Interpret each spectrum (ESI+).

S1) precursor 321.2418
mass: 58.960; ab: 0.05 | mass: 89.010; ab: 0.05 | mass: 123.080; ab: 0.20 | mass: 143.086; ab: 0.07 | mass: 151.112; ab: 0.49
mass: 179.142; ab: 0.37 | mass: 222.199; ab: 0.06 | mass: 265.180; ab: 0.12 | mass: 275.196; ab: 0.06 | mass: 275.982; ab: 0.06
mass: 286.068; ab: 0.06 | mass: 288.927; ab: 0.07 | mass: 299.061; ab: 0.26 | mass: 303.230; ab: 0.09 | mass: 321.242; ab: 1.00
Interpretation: Best ion formula, uncertain: C20H33O3+. This scan alone may not settle the call. Retention time: 2.5 min.
Peak assignments: 123.080: C8H11O+ | 143.086: C11H11+ | 151.112: C10H15O+ | 179.142: C12H19O+ | 265.180: C16H25O3+ loss of C4H8 | 321.242: C20H33O3+ precursor

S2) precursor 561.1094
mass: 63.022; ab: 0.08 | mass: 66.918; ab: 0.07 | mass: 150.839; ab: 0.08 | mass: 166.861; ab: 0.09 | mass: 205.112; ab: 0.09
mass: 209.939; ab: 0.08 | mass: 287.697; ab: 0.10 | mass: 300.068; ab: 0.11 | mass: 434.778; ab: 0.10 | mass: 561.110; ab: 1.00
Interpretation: Reads as inorganic or metal-containing ion. Retention time: 2.6 min.

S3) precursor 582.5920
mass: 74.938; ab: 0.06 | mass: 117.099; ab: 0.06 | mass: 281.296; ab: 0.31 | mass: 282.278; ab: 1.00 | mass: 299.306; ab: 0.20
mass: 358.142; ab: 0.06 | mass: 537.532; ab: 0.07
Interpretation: Tentatively N-[2-(hexadecanoylamino)ethyl]octadecanamide, CCCCCCCCCCCCCCCCCC(=O)NCCNC(=O)CCCCCCCCCCCCCCC or a related isomer (C36H72N2O2, [M+NH4]+). Retention time: 2.7 min.
Structure candidates for C36H72N2O2 [M+NH4]+, most likely first: N-[2-(hexadecanoylamino)ethyl]octadecanamide, CCCCCCCCCCCCCCCCCC(=O)NCCNC(=O)CCCCCCCCCCCCCCC: 0.64 | other: 0.36
Peak assignments: 281.296: C18H37N2+ | 282.278: C18H36NO+ | 299.306: C18H39N2O+

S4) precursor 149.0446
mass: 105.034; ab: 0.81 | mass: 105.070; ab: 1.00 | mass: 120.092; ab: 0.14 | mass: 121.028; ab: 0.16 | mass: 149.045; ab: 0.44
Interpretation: Best ion formula, uncertain: C5H9O5+. Much of the strong signal is not assigned to this ion. Retention time: 2.7 min.

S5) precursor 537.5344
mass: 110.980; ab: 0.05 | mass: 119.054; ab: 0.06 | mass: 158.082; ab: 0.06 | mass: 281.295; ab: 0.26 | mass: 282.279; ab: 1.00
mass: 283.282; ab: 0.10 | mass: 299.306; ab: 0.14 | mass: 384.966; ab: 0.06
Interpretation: Tentatively N-[2-(hexadecanoylamino)ethyl]hexadecanamide, CCCCCCCCCCCCCCCC(=O)NCCNC(=O)CCCCCCCCCCCCCCC or a related isomer (C34H68N2O2, [M+H]+). Class: Fatty Acyls. Retention time: 3.1 min.
Structure candidates for C34H68N2O2 [M+H]+, most likely first: N-[2-(hexadecanoylamino)ethyl]hexadecanamide, CCCCCCCCCCCCCCCC(=O)NCCNC(=O)CCCCCCCCCCCCCCC: 0.67 | other: 0.33
Peak assignments: 281.295: C18H37N2+ | 282.279: C18H36NO+ | 299.306: C18H39N2O+

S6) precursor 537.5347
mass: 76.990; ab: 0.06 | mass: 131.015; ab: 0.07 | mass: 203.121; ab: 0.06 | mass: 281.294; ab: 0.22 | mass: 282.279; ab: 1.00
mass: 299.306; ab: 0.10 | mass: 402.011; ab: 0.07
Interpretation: Tentatively N-[2-(hexadecanoylamino)ethyl]hexadecanamide, CCCCCCCCCCCCCCCC(=O)NCCNC(=O)CCCCCCCCCCCCCCC or a related isomer (C34H68N2O2, [M+H]+). Class: Fatty Acyls. Retention time: 5.5 min.
Structure candidates for C34H68N2O2 [M+H]+, most likely first: N-[2-(hexadecanoylamino)ethyl]hexadecanamide, CCCCCCCCCCCCCCCC(=O)NCCNC(=O)CCCCCCCCCCCCCCC: 0.42 | 2-hexyl-N-[2-(2-hexyldecanoylamino)ethyl]decanamide, CCCCCCCCC(CCCCCC)C(=O)NCCNC(=O)C(CCCCCC)CCCCCCCC: 0.04 | other: 0.54
Peak assignments: 281.294: C18H37N2+ | 282.279: C18H36NO+ | 299.306: C18H39N2O+

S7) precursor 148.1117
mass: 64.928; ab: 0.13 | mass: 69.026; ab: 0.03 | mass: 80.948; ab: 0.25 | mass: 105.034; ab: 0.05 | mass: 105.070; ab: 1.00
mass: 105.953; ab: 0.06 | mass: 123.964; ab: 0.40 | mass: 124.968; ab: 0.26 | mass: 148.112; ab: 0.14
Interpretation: Best ion formula, uncertain: C10H14N+. The call may need more than this one scan. Retention time: 5.7 min.

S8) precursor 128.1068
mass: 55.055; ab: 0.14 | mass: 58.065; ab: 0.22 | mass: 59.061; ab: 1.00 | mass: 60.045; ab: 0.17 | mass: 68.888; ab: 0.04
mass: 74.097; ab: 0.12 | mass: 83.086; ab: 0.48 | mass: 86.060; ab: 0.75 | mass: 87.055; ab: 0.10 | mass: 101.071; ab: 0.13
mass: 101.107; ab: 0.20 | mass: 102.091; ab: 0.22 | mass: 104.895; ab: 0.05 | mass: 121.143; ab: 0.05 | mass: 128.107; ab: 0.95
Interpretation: The ion is C7H14NO+. Retention time: 5.8 min.
Peak assignments: 55.055: C4H7+ loss of C3H7NO | 58.065: C3H8N+ loss of C4H6O | 60.045: C2H6NO+ loss of C5H8 | 74.097: C4H12N+ loss of C3H2O | 83.086: C6H11+ loss of CH3NO | 86.060: C4H8NO+ loss of C3H6 | 102.091: C5H12NO+ loss of C2H2 | 128.107: C7H14NO+ precursor

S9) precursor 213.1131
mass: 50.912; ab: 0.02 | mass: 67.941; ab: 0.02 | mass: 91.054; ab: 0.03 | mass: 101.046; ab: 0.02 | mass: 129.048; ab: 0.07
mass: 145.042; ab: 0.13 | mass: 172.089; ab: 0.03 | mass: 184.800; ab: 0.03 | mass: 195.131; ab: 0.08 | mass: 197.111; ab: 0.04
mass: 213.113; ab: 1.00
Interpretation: Best ion formula, uncertain: C12H13N4+. This ion alone may not settle the call. Retention time: 5.8 min.

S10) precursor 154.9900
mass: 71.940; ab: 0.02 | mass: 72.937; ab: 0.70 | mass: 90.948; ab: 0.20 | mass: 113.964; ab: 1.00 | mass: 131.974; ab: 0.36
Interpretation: Reads as inorganic or metal-containing ion. Retention time: 6.0 min.

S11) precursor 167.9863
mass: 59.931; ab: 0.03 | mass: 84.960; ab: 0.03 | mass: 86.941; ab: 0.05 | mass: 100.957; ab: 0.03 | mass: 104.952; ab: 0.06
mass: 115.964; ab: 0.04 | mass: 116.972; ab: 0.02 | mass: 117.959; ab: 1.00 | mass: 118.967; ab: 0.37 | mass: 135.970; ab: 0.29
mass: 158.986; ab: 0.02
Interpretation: Reads as inorganic or metal-containing ion. Retention time: 6.1 min.

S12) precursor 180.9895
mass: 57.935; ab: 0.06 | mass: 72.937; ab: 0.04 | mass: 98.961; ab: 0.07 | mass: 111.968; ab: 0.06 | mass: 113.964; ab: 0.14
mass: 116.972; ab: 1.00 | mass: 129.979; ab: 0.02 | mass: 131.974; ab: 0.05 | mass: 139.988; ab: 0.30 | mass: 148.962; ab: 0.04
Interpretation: Reads as inorganic or metal-containing ion. Retention time: 6.1 min.

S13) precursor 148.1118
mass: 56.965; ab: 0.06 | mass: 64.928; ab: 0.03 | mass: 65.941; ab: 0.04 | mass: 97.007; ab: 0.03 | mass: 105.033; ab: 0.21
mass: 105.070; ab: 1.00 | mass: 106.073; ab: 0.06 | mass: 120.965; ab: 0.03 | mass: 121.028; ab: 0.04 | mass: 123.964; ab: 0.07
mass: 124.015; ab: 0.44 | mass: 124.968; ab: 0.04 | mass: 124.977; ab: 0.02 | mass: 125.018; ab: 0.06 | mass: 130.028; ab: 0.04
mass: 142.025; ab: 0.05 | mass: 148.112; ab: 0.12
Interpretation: Best ion formula, uncertain: C10H14N+. The call may need more than this one scan. Retention time: 6.2 min.
Peak assignments: 105.070: C8H9+ loss of C2H5N | 148.112: C10H14N+ precursor

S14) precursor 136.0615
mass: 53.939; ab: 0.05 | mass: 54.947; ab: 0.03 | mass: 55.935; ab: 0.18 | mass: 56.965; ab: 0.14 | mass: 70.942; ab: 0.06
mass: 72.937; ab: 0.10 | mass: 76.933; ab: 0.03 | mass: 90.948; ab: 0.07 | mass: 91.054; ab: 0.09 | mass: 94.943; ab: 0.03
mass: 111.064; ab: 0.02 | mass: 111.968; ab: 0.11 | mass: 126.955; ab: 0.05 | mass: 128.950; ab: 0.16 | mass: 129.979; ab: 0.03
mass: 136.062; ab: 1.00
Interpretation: Reads as inorganic or metal-containing ion. Retention time: 6.4 min.

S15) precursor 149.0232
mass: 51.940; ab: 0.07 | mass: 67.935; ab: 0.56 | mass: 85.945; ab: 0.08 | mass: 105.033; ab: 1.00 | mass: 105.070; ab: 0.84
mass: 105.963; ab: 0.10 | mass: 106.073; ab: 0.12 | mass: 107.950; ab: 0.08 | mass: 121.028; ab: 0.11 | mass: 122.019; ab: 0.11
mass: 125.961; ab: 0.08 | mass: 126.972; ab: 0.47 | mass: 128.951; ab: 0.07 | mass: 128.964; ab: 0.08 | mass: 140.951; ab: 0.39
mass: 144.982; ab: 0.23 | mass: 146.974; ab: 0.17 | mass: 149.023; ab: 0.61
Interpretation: Reads as inorganic or metal-containing ion. Retention time: 6.5 min.

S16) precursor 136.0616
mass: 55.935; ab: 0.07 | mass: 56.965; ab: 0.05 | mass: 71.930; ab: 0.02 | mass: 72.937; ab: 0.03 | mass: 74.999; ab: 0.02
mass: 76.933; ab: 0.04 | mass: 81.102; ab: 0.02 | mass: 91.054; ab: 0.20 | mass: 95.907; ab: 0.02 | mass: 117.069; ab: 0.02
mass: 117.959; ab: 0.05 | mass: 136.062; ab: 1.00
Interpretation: Best ion formula, uncertain: C5H6N5+. Retention time: 6.9 min.

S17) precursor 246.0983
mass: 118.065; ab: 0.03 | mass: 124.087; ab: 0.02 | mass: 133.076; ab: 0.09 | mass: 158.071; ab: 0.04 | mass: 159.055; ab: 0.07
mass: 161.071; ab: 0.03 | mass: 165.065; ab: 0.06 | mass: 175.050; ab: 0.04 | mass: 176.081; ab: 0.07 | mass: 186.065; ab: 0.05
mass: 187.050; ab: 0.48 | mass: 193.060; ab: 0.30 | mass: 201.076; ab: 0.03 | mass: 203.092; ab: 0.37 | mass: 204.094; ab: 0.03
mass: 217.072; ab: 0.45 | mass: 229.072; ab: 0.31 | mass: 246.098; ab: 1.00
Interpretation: Tentatively N=C1NC(=O)C(=C2CCNC(=O)c3[nH]ccc32)N1 (C11H11N5O2, [M+H]+). Retention time: 7.2 min.
Structure candidates for C11H11N5O2 [M+H]+, most likely first: N=C1NC(=O)C(=C2CCNC(=O)c3[nH]ccc32)N1: 0.59 | NC1=NC(=C2CNC(=O)c3[nH]ccc3C2)C(=O)N1: 0.06 | other: 0.35
Peak assignments: 118.065: C8H8N+ | 133.076: C8H9N2+ | 158.071: C9H8N3+ loss of C2H4N2O2 | 159.055: C9H7N2O+ loss of C2H5N3O | 161.071: C9H9N2O+ loss of C2H3N3O | 165.065: C8H9N2O2+ loss of C3H3N3 | 175.050: C9H7N2O2+ loss of C2H5N3 | 176.081: C9H10N3O+ loss of C2H2N2O | 187.050: C10H7N2O2+ loss of CH5N3 | 193.060: C7H7N5O2+• | 201.076: C10H9N4O+ loss of CH3NO | 203.092: C10H11N4O+ loss of HNCO | 217.072: C10H9N4O2+ loss of CH3N | 229.072: C11H9N4O2+ loss of NH3 | 246.098: C11H12N5O2+ precursor

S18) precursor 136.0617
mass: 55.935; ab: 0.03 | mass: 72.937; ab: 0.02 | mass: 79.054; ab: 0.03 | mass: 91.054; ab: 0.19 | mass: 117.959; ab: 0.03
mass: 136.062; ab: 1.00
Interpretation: Best ion formula, uncertain: C5H6N5+. Retention time: 7.9 min.

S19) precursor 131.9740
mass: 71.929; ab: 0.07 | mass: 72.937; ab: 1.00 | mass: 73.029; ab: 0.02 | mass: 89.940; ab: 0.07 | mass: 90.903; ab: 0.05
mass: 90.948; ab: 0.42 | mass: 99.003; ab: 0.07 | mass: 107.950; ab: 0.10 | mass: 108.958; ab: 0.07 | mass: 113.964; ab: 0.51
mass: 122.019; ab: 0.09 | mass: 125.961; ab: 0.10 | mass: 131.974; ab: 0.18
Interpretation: Reads as inorganic or metal-containing ion. Retention time: 8.1 min.

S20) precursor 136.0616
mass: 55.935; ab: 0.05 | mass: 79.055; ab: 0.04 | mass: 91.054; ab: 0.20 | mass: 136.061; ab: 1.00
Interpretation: Best ion formula, uncertain: C5H6N5+. Retention time: 8.4 min.

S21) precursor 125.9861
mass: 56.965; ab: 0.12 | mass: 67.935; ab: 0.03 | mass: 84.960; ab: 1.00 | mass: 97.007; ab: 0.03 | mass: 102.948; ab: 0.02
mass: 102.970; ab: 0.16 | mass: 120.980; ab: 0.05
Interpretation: Likely calcium adduct ion: CaC3H4NO2+. Retention time: 9.2 min.

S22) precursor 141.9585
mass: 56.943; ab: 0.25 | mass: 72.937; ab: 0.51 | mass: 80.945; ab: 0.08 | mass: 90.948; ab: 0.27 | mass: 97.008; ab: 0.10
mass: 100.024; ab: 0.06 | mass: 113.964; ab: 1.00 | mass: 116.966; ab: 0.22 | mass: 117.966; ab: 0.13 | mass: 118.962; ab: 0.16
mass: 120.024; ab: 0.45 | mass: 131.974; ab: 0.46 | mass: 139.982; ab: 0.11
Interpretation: Reads as inorganic or metal-containing ion. Retention time: 9.2 min.

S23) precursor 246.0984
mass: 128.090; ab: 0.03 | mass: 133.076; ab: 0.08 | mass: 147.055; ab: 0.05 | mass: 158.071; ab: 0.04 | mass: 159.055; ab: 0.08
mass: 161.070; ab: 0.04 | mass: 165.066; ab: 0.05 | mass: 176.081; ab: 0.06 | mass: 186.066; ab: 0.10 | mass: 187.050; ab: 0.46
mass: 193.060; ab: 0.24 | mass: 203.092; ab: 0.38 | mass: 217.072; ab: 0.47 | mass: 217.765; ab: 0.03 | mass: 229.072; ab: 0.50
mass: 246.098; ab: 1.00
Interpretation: Tentatively N=C1NC(=O)C(=C2CCNC(=O)c3[nH]ccc32)N1 (C11H11N5O2, [M+H]+). Retention time: 9.2 min.
Structure candidates for C11H11N5O2 [M+H]+, most likely first: N=C1NC(=O)C(=C2CCNC(=O)c3[nH]ccc32)N1: 0.59 | NC1=NC(=C2CNC(=O)c3[nH]ccc3C2)C(=O)N1: 0.06 | other: 0.35
Peak assignments: 133.076: C8H9N2+ | 147.055: C8H7N2O+ loss of C3H5N3O | 158.071: C9H8N3+ loss of C2H4N2O2 | 159.055: C9H7N2O+ loss of C2H5N3O | 161.070: C9H9N2O+ loss of C2H3N3O | 165.066: C8H9N2O2+ loss of C3H3N3 | 176.081: C9H10N3O+ loss of C2H2N2O | 186.066: C10H8N3O+ loss of CH4N2O | 187.050: C10H7N2O2+ loss of CH5N3 | 193.060: C7H7N5O2+• | 203.092: C10H11N4O+ loss of HNCO | 217.072: C10H9N4O2+ loss of CH3N | 229.072: C11H9N4O2+ loss of NH3 | 246.098: C11H12N5O2+ precursor

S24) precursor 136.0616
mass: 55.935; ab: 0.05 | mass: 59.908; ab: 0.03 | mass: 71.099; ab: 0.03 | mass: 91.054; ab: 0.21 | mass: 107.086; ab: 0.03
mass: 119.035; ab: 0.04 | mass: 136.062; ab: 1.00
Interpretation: The ion is C5H6N5+. Retention time: 9.4 min.

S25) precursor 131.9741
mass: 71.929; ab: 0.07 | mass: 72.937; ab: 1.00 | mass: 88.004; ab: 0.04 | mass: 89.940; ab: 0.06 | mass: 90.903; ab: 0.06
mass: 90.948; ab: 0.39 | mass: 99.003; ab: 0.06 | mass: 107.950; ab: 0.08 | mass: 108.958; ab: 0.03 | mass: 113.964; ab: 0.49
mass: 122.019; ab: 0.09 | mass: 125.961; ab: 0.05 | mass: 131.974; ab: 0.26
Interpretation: Reads as inorganic or metal-containing ion. Retention time: 9.7 min.

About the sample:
MS platform: Q Exactive
Method: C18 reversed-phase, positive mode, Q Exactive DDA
Run type: blank
Data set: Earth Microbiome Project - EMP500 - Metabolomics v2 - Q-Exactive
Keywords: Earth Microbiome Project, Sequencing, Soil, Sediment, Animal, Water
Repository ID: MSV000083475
